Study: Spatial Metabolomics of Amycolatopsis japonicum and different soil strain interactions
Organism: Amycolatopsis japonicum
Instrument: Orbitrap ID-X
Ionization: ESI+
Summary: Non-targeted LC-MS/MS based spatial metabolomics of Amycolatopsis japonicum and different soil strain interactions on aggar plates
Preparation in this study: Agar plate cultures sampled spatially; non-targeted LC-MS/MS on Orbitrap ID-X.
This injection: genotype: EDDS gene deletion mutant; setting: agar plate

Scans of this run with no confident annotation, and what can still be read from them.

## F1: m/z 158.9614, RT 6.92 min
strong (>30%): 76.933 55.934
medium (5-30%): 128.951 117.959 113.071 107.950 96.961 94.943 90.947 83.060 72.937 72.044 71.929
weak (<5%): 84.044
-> Reads as inorganic or metal-containing ion.

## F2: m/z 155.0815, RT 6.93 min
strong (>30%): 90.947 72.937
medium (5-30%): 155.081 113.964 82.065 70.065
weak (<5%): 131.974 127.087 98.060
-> Tentative composition C7H11N2O2+. Much of the strong signal is not assigned to this ion.

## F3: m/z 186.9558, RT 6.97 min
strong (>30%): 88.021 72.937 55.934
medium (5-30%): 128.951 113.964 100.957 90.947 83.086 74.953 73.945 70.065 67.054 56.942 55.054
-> Reads as inorganic or metal-containing ion.

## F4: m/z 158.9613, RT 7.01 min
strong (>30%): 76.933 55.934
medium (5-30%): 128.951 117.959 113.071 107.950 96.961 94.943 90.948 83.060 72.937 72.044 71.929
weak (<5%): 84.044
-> Reads as inorganic or metal-containing ion.

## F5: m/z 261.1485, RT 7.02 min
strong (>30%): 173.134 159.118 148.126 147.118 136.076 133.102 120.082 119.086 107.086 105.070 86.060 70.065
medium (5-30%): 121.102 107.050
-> Low-mass fragments fit 107.086 C8H11+, 86.060 C4H8NO+, 70.065 C4H8N+. Formula: undetermined. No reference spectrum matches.

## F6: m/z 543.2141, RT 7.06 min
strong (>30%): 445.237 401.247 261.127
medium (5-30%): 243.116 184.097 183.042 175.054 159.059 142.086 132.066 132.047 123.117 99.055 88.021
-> Losses from the precursor: H3PO4 to 445.237. Candidate ion formulas, none certain: C21H40N2O10PS+ (score 0.55, explains 97%). Assuming C21H40N2O10PS+: fragments: 445.237 C21H37N2O6S+, 401.247 C20H37N2O4S+, 184.097 C9H14NO3+, 183.042 C5H12O5P+, 159.059 C6H11N2OS+, 142.086 C7H12NO2+, 132.066 C5H10NO3+, 132.047 C5H10NOS+, 123.117 C9H15+, 99.055 C4H7N2O+, 88.021 C3H6NS+. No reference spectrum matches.

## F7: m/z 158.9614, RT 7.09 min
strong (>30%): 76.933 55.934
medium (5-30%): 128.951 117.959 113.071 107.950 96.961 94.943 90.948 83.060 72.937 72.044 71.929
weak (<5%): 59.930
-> Reads as inorganic or metal-containing ion.

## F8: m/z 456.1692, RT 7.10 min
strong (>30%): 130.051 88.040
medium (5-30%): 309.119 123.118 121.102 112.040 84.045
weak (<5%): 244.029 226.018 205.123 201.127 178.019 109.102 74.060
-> Low-mass fragments fit 88.040 C3H6NO2+, 84.045 C4H6NO+. Formula: undetermined. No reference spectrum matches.

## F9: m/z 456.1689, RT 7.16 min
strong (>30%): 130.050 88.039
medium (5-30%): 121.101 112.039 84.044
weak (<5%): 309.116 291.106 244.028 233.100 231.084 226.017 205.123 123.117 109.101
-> Candidate ion formulas, none certain: C21H30NO8S+ (score 0.81, explains 100%). Assuming C21H30NO8S+: fragments: 121.101 C9H13+, 109.101 C8H13+. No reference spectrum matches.

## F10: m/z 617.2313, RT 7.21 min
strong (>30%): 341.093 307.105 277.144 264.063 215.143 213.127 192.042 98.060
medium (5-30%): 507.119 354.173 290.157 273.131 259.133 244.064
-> Low-mass fragments fit 98.060 C5H8NO+. Formula: undetermined. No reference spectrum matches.

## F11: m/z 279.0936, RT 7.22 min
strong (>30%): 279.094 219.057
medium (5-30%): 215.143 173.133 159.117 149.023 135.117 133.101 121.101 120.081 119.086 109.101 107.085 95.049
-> Tentative composition C18H16OP+. This scan alone may not settle the call. Much of the strong signal is not assigned to this ion.

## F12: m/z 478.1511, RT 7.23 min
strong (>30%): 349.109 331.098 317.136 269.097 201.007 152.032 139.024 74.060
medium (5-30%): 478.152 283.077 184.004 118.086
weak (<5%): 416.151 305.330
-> Losses from the precursor: C5H7NO3 to 349.109. Low-mass fragments fit 118.086 C5H12NO2+, 74.060 C3H8NO+. Candidate ion formulas, none certain: C21H29NNaO8S+ (score 0.08, explains 97%). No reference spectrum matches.

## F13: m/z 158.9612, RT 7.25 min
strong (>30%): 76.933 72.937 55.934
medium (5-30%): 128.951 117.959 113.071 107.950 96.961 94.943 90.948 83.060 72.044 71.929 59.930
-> Reads as inorganic or metal-containing ion.

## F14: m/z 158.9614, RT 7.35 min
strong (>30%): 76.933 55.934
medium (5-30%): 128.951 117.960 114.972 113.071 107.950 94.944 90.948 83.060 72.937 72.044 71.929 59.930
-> Reads as inorganic or metal-containing ion.

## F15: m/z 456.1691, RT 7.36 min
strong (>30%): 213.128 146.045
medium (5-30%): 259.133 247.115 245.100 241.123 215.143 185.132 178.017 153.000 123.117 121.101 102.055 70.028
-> Candidate ion formulas, none certain: C21H30NO8S+ (score 0.81, explains 100%). Assuming C21H30NO8S+: assigned ions: 259.133 C16H19O3+, 247.115 C15H19OS+, 245.100 C15H17OS+, 241.123 C16H17O2+, 215.143 C15H19O+, 213.128 C15H17O+, 185.132 C14H17+, 178.017 C5H8NO4S+, 153.000 C7H5O2S+, 123.117 C9H15+, 121.101 C9H13+. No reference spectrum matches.

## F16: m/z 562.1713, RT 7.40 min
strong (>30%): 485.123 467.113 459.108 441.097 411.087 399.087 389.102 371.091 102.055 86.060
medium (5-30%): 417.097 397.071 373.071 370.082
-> Candidate ion formulas, none certain: C30H28NO10+ (score 0.85, explains 93%). Assuming C30H28NO10+: fragments: 485.123 C28H21O8+, 467.113 C28H19O7+, 459.108 C26H19O8+, 441.097 C26H17O7+, 417.097 C24H17O7+, 411.087 C25H15O6+, 399.087 C24H15O6+, 397.071 C24H13O6+, 389.102 C23H17O6+, 373.071 C22H13O6+, 371.091 C23H15O5+, 102.055 C4H8NO2+, 86.060 C4H8NO+. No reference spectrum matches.

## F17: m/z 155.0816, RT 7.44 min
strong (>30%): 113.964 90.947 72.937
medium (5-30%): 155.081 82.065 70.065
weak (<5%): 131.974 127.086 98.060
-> Tentative composition C7H11N2O2+. Much of the strong signal is not assigned to this ion.

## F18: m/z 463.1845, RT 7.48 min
strong (>30%): 292.073 [C18H12O4+•] 291.070 290.066 [C14H12NO6+] 118.086 [C5H12NO2+] 74.060 [C3H8NO+]
medium (5-30%): 447.165 [C24H26NNaO6+•] 389.118 334.079 320.065 [C17H13NaO5+•] 188.063
-> Tentatively COC(=O)c1cccc2nc3c(C(O)C(CCCC(C)(C)O)C(=O)OC)cccc3nc12 or a related isomer (C24H28N2O6, [M+Na]+). Class: Diazanaphthalenes. Another ion of the same compound would help confirm this.

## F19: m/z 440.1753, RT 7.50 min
strong (>30%): 130.050 [C5H8NO3+]
medium (5-30%): 334.147 [C18H24NO3S+] 259.133 [C16H19O3+] 247.115 [C15H19OS+] 245.100 [C15H17OS+] 215.143 [C15H19O+] 213.128 [C15H17O+] 185.133 [C14H17+] 162.022 [C5H8NO3S+] 139.112 [C9H15O+] 123.117 [C9H15+] 121.101 [C9H13+] 88.039 [C3H6NO2+] 84.044 [C4H6NO+]
-> Likely formula C21H29NO7S ([M+H]+, ion C21H30NO7S+).

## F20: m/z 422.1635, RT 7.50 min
strong (>30%): 213.128 [C15H17O+] 130.050 [C5H8NO3+] 121.101 [C9H13+]
medium (5-30%): 291.106 259.133 [C16H19O3+] 247.116 [C15H19OS+] 245.100 [C15H17OS+] 241.122 [C16H17O2+] 215.144 [C15H19O+] 132.011 [C4H6NO2S+] 123.117 [C9H15+] 88.039 [C3H6NO2+] 86.060 [C4H8NO+] 84.044 [C4H6NO+]
-> Likely formula C21H27NO6S ([M+H]+, ion C21H28NO6S+).

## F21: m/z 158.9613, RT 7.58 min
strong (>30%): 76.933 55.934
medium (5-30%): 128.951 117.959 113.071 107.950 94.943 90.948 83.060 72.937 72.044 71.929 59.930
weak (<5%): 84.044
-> Reads as inorganic or metal-containing ion.

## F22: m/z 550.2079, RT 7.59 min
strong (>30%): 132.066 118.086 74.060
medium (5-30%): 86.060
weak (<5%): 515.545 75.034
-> Candidate ion formulas, none certain: C30H32NO9+ (score 0.73, explains 88%). Assuming C30H32NO9+: peaks explained: 132.066 C5H10NO3+, 118.086 C5H12NO2+, 86.060 C4H8NO+, 74.060 C3H8NO+. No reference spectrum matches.

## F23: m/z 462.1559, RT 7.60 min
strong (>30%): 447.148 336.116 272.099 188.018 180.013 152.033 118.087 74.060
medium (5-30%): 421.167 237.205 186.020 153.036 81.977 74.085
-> The ion is C21H29NNaO7S+. This scan alone may not settle the call.

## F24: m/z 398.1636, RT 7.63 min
strong (>30%): 123.117 [C9H15+] 121.101 [C9H13+] 109.101 [C8H13+]
medium (5-30%): 309.117 [C19H19NOS+•] 291.107 245.100 215.144 [C15H19O+] 213.128 [C15H17O+] 194.027 [C9H8NO2S+] 135.117 [C10H15+] 133.101 [C10H13+] 107.085 [C8H11+] 93.070 [C7H9+] 81.070 [C6H9+]
-> Likely formula C19H27NO6S ([M+H]+, ion C19H28NO6S+).

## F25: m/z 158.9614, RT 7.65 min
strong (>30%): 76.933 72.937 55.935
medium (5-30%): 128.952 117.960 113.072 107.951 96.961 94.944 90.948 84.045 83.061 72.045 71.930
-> Reads as inorganic or metal-containing ion.

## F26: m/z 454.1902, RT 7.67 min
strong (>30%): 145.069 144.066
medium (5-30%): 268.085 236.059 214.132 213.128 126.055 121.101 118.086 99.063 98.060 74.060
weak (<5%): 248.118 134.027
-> Low-mass fragments fit 144.066 C6H10NO3+, 126.055 C6H8NO2+, 121.101 C9H13+, 118.086 C5H12NO2+, 98.060 C5H8NO+, 74.060 C3H8NO+. Formula: undetermined. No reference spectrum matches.

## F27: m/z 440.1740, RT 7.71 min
strong (>30%): 213.128 [C15H17O+] 130.050 [C5H8NO3+]
medium (5-30%): 334.148 [C18H24NO3S+] 316.138 [C18H22NO2S+] 259.133 [C16H19O3+] 247.116 [C15H19OS+] 245.100 [C15H17OS+] 241.123 [C16H17O2+] 215.144 [C15H19O+] 153.001 [C7H5O2S+] 123.117 [C9H15+] 121.101 [C9H13+] 88.039 [C3H6NO2+] 84.044 [C4H6NO+]
-> Likely formula C21H29NO7S ([M+H]+, ion C21H30NO7S+).

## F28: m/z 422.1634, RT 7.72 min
strong (>30%): 213.128 [C15H17O+] 130.050 [C5H8NO3+] 121.101 [C9H13+]
medium (5-30%): 316.137 [C18H22NO2S+] 291.106 [C16H19O3S+] 259.133 [C16H19O3+] 247.115 [C15H19OS+] 245.100 [C15H17OS+] 241.123 [C16H17O2+] 215.144 [C15H19O+] 195.117 [C15H15+] 123.117 [C9H15+] 88.039 [C3H6NO2+] 84.044 [C4H6NO+]
-> Likely formula C21H27NO6S ([M+H]+, ion C21H28NO6S+).

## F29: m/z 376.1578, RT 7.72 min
strong (>30%): 270.132 [C17H20NS+] 247.116 [C15H19OS+] 245.100 [C15H17OS+] 213.128 [C15H17O+] 130.050 [C5H8NO3+]
medium (5-30%): 334.148 [C18H24NO3S+] 316.138 288.143 215.144 [C15H19O+] 195.117 [C15H15+] 185.133 [C14H17+] 119.085 [C9H11+] 88.039 [C3H6NO2+] 84.044 [C4H6NO+]
-> Likely formula C20H25NO4S ([M+H]+, ion C20H26NO4S+).
